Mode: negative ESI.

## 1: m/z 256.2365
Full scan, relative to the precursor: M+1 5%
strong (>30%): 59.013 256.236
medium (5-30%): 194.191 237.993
Ion formula C16H31O2-; adduct and structure open. What was isolated is the M+1 isotope of that ion. It comes off at 19.6 min. Collision energy 35.

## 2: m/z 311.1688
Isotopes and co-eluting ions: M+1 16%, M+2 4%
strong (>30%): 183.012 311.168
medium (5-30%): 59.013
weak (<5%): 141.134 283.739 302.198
Likely formula C17H28O3S ([M-H]-, ion C17H27O3S-). It comes off at 19.6 min. Collision energy 35.
Fragment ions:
59.013 = C2H3O2-
183.012 = C8H7O3S- (loss of C9H20)
311.168 = precursor
Candidates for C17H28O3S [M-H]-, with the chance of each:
4-undecan-3-ylbenzenesulfonic acid, CCCCCCCCC(CC)c1ccc(S(=O)(=O)O)cc1 (5%)
4-undecylbenzenesulfonic acid, CCCCCCCCCCCc1ccc(S(=O)(=O)O)cc1 (4%)
C11-LAS, CCCCCCC(CCCC)c1ccc(S(=O)(=O)O)cc1 (4%)
none of these (87%)

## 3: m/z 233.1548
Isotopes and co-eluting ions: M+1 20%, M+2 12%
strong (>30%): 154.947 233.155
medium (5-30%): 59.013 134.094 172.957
Best ion formula, uncertain: C15H21O2-. This ion alone may not settle the call. It comes off at 19.7 min. Collision energy 35.

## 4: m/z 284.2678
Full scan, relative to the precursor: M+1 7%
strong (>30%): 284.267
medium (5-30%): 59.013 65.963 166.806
Ion formula C18H35O2-; adduct and structure open. What was isolated is the M+1 isotope of that ion. It comes off at 19.7 min. Collision energy 35.

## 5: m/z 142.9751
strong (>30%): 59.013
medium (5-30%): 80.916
Best ion formula, uncertain: C2H4ClO5-. This ion alone may not settle the call. The spectrum may be mixed. It comes off at 19.7 min. Collision energy 35.

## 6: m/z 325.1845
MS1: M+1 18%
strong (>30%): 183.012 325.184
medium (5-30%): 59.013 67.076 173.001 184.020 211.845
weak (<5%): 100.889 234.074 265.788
Likely formula C18H30O3S ([M-H]-, ion C18H29O3S-). A better scan would help confirm this. It comes off at 19.7 min. Collision energy 35.
Fragment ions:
59.013 = C2H3O2-
183.012 = C8H7O3S- (loss of C10H22)
184.020 = C8H8O3S-•
325.184 = precursor
Candidates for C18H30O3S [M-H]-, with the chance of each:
4-dodecan-2-ylbenzenesulfonic acid, CCCCCCCCCCC(C)c1ccc(S(=O)(=O)O)cc1 (22%)
4-dodecan-3-ylbenzenesulfonic acid, CCCCCCCCCC(CC)c1ccc(S(=O)(=O)O)cc1 (21%)
Dodecylbenzenesulfonic acid, CCCCCCCCCCCCc1ccc(S(=O)(=O)O)cc1 (4%)
none of these (53%)

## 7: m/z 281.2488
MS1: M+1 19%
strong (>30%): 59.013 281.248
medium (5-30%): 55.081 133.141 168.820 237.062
Best ion formula, uncertain: C18H33O2-. It comes off at 19.7 min. Collision energy 35.

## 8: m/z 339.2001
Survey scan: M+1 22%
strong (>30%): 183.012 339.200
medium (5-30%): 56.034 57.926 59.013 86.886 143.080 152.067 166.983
Ion formula C19H31O3S-; adduct and structure open. A better scan would help confirm this. It comes off at 19.7 min. Collision energy 35.

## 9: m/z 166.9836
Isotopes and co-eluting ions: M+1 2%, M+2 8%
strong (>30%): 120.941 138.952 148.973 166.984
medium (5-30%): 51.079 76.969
Reads as inorganic or metal-containing ion. It comes off at 19.7 min. Collision energy 35.

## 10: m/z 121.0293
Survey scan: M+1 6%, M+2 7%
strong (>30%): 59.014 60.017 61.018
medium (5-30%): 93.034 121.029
Likely formula C7H6O2 ([M-H]-, ion C7H5O2-). It comes off at 19.7 min. Collision energy 35.

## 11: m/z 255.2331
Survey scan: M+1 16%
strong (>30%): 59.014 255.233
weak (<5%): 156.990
Likely formula C16H32O2 ([M-H]-, ion C16H31O2-). It comes off at 19.7 min. Collision energy 35.
Fragment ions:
59.014 = C2H3O2- (loss of C14H28)
255.233 = precursor
Candidates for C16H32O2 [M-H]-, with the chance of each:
tetradecan-2-yl acetate, CCCCCCCCCCCCC(C)OC(C)=O (7%)
Tetradecyl acetate, CCCCCCCCCCCCCCOC(C)=O (6%)
tetradecan-6-yl acetate, CCCCCCCCC(CCCCC)OC(C)=O (6%)
tetradecan-7-yl acetate, CCCCCCCC(CCCCCC)OC(C)=O (5%)
none of these (76%)

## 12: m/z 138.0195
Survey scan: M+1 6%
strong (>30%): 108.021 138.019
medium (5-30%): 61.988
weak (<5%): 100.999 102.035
Likely formula C6H5NO3 ([M-H]-, ion C6H4NO3-). It comes off at 19.7 min. Collision energy 35.

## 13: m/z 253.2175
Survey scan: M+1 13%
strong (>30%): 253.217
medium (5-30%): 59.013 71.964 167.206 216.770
Best ion formula, uncertain: C16H29O2-. It comes off at 19.7 min. Collision energy 35.

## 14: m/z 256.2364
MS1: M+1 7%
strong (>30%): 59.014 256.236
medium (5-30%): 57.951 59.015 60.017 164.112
Ion formula C16H31O2-; adduct and structure open. What was isolated is the M+1 isotope of that ion. It comes off at 19.7 min. Collision energy 35.

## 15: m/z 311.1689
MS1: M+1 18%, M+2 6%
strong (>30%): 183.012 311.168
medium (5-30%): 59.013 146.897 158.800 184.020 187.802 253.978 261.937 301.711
Likely formula C17H28O3S ([M-H]-, ion C17H27O3S-). A better scan would help confirm this. It comes off at 19.7 min. Collision energy 35.
Fragment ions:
59.013 = C2H3O2-
183.012 = C8H7O3S- (loss of C9H20)
184.020 = C8H8O3S-•
311.168 = precursor
Candidates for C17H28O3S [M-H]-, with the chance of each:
4-undecan-3-ylbenzenesulfonic acid, CCCCCCCCC(CC)c1ccc(S(=O)(=O)O)cc1 (12%)
4-undecan-6-ylbenzenesulfonic acid, CCCCCC(CCCCC)c1ccc(S(=O)(=O)O)cc1 (10%)
C11-LAS, CCCCCCC(CCCC)c1ccc(S(=O)(=O)O)cc1 (6%)
4-undecan-2-ylbenzenesulfonic acid, CCCCCCCCCC(C)c1ccc(S(=O)(=O)O)cc1 (6%)
none of these (66%)

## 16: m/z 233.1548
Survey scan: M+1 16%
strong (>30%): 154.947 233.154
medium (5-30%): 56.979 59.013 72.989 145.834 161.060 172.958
Best ion formula, uncertain: C15H21O2-. A better scan would help confirm this. Some main peaks are unassigned, so the spectrum may be mixed. It comes off at 19.7 min. Collision energy 35.

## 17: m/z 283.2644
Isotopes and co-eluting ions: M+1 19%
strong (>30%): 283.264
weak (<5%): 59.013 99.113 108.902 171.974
Likely formula C18H36O2 ([M-H]-, ion C18H35O2-). It comes off at 19.8 min. Collision energy 35.

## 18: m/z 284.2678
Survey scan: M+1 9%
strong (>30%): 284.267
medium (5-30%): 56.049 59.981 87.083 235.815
Ion formula C18H35O2-; adduct and structure open. What was isolated is the M+1 isotope of that ion. It comes off at 19.8 min. Collision energy 35.

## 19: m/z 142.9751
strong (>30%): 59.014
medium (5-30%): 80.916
Best ion formula, uncertain: C2H4ClO5-. This ion alone may not settle the call. The spectrum may be mixed. It comes off at 19.8 min. Collision energy 35.

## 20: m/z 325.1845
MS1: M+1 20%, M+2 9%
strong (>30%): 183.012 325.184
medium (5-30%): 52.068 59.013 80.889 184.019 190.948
Likely formula C18H30O3S ([M-H]-, ion C18H29O3S-). It comes off at 19.8 min. Collision energy 35.
Fragment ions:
59.013 = C2H3O2-
183.012 = C8H7O3S- (loss of C10H22)
184.019 = C8H8O3S-•
325.184 = precursor
Candidates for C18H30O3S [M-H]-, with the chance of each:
4-dodecan-3-ylbenzenesulfonic acid, CCCCCCCCCC(CC)c1ccc(S(=O)(=O)O)cc1 (14%)
4-dodecan-2-ylbenzenesulfonic acid, CCCCCCCCCCC(C)c1ccc(S(=O)(=O)O)cc1 (8%)
Dodecylbenzenesulfonic acid, CCCCCCCCCCCCc1ccc(S(=O)(=O)O)cc1 (6%)
4-dodecan-4-ylbenzenesulfonic acid, CCCCCCCCC(CCC)c1ccc(S(=O)(=O)O)cc1 (4%)
4-dodecan-5-ylbenzenesulfonic acid, CCCCCCCC(CCCC)c1ccc(S(=O)(=O)O)cc1 (4%)
none of these (64%)

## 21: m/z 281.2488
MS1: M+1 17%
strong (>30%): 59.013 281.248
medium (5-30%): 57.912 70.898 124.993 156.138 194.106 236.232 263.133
Ion formula C18H33O2-; adduct and structure open. A better scan would help confirm this. It comes off at 19.8 min. Collision energy 35.

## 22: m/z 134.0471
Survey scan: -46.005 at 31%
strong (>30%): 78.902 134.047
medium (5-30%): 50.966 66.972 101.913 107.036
Ion formula C5H4N5-; adduct and structure open. A better scan would help confirm this. It comes off at 19.8 min. Collision energy 35.

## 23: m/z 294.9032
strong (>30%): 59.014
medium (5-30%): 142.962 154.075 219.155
Probably not a sample metabolite as such: salt cluster ion, C4H6O8ClK2-. A better scan would help confirm this. It comes off at 19.8 min. Collision energy 35.

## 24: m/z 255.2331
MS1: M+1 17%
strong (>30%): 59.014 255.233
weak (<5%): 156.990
Likely formula C16H32O2 ([M-H]-, ion C16H31O2-). It comes off at 19.8 min. Collision energy 35.
Fragment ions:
59.014 = C2H3O2- (loss of C14H28)
255.233 = precursor
Candidates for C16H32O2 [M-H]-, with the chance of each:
Palmitic acid, CCCCCCCCCCCCCCCC(=O)O (35%)
Tetradecyl acetate, CCCCCCCCCCCCCCOC(C)=O (11%)
none of these (54%)

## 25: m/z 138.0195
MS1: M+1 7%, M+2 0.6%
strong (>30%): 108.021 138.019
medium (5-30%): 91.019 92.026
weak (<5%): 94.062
Likely formula C6H5NO3 ([M-H]-, ion C6H4NO3-). It comes off at 19.8 min. Collision energy 35.

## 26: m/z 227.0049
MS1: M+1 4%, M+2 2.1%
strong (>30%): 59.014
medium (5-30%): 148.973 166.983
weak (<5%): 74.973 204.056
Ranked ion formulas (unconfirmed): C6H11O5S2- (70% of fragment height). Neutral losses: C2H4O2 to 166.983. It comes off at 19.8 min. Collision energy 35.

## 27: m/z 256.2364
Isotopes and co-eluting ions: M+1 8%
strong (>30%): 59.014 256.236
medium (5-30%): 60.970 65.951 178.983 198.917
Likely formula C16H32O2 ([M-H]-, ion C16H31O2-). What was isolated is the M+1 isotope of that ion. It comes off at 19.8 min. Collision energy 35.

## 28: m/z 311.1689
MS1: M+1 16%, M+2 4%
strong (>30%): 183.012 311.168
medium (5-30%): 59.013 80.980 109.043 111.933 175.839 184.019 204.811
Likely formula C17H28O3S ([M-H]-, ion C17H27O3S-). A better scan would help confirm this. It comes off at 19.8 min. Collision energy 35.
Fragment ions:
59.013 = C2H3O2-
80.980 = C4HS-
183.012 = C8H7O3S- (loss of C9H20)
184.019 = C8H8O3S-•
311.168 = precursor
Candidates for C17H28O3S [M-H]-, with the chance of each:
4-undecan-3-ylbenzenesulfonic acid, CCCCCCCCC(CC)c1ccc(S(=O)(=O)O)cc1 (13%)
4-undecylbenzenesulfonic acid, CCCCCCCCCCCc1ccc(S(=O)(=O)O)cc1 (7%)
C11-LAS, CCCCCCC(CCCC)c1ccc(S(=O)(=O)O)cc1 (4%)
4-undecan-2-ylbenzenesulfonic acid, CCCCCCCCCC(C)c1ccc(S(=O)(=O)O)cc1 (3%)
none of these (73%)

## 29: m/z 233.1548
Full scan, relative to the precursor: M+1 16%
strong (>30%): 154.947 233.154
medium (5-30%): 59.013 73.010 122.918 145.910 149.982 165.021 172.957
Best ion formula, uncertain: C15H21O2-. A better scan would help confirm this. Some main peaks are unassigned, so the spectrum may be mixed. It comes off at 19.8 min. Collision energy 35.

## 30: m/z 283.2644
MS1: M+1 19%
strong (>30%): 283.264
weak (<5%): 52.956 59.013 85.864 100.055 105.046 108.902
Best ion formula, uncertain: C18H35O2-. It comes off at 19.8 min. Collision energy 35.

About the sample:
Source: Vibrio cholerae
Mass spectrometer: Thermo Fusion Orbitrap
Sample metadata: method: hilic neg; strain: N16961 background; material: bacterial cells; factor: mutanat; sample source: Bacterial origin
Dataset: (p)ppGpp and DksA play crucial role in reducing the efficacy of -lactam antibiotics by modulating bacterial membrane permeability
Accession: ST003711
